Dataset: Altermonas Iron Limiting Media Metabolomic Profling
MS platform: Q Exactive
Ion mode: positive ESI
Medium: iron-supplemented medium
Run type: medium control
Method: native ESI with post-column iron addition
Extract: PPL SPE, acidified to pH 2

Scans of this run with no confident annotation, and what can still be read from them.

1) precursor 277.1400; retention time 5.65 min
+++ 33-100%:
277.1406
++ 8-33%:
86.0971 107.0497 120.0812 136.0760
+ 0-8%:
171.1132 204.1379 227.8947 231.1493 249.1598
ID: Ranked ion formulas (unconfirmed): C11H21N2O6+ 0.23. Fragments with one fitting formula: 171.1132 C8H15N2O2+, 107.0497 C7H7O+, 86.0971 C5H12N+.

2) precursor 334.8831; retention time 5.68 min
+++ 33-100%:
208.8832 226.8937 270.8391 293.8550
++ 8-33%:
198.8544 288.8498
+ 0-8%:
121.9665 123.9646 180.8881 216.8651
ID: Reads as inorganic or metal-containing ion. Confidence 0.80.

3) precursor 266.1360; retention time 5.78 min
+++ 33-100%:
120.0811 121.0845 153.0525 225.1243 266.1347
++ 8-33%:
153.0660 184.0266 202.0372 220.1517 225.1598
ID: Unknown.

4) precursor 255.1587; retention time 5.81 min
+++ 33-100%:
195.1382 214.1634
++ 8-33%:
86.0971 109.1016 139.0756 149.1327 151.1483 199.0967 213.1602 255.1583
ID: Likely formula C14H22O4 ([M+H]+, ion C14H23O4+). Confidence 0.86.
Peak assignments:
255.1583: C14H23O4+ (precursor)
199.0967: C10H15O4+ (loss of C4H8)
195.1382: C12H19O2+ (loss of C2H4O2)
151.1483: C11H19+
149.1327: C11H17+
139.0756: C8H11O2+
109.1016: C8H13+

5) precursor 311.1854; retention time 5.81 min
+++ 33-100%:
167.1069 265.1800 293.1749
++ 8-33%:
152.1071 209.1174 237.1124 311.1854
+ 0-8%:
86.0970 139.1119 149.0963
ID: Best ion formula, uncertain: C17H27O5+. This spectrum alone may not be enough to confirm it. Confidence 0.76.
Peak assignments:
311.1854: C17H27O5+ (precursor)
293.1749: C17H25O4+ (loss of H2O)
265.1800: C16H25O3+ (loss of CH2O2)
237.1124: C13H17O4+ (loss of C4H10O)
209.1174: C12H17O3+
167.1069: C10H15O2+
149.0963: C10H13O+
139.1119: C9H15O+

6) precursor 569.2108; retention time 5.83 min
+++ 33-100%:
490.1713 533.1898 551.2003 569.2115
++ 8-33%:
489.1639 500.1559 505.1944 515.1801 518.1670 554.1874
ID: Ranked ion formulas (unconfirmed): C27H34N2NaO10+ 0.75. If right, neutral C27H34N2O10, [M+Na]+. If C27H34N2NaO10+: peaks explained: 551.2003 C27H32N2NaO9+, 505.1944 C26H30N2NaO7+, 500.1559 C25H26NO10+. Precursor loses H2O to 551.2003, 2 H2O to 533.1898, 3 H2O to 515.1801, CH2O2 + H2O to 505.1944.

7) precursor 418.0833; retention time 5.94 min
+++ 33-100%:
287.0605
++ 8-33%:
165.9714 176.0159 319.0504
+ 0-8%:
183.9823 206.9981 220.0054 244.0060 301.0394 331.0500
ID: Probably not a sample metabolite as such: iron adduct ion, FeC18H22N2O6+. This scan alone may not settle the call. Confidence 0.52.

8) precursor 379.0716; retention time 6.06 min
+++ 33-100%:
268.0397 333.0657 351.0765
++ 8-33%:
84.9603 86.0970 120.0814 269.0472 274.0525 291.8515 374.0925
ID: Ranked ion formulas (unconfirmed): C15H15N4O6S+ 0.60. If right, neutral C15H14N4O6S, [M+H]+. If C15H15N4O6S+: fragments: 351.0765 C14H15N4O5S+, 333.0657 C14H13N4O4S+, 268.0397 C10H10N3O4S+, 120.0814 C8H10N+. Precursor loses CO to 351.0765, CH2O2 to 333.0657.
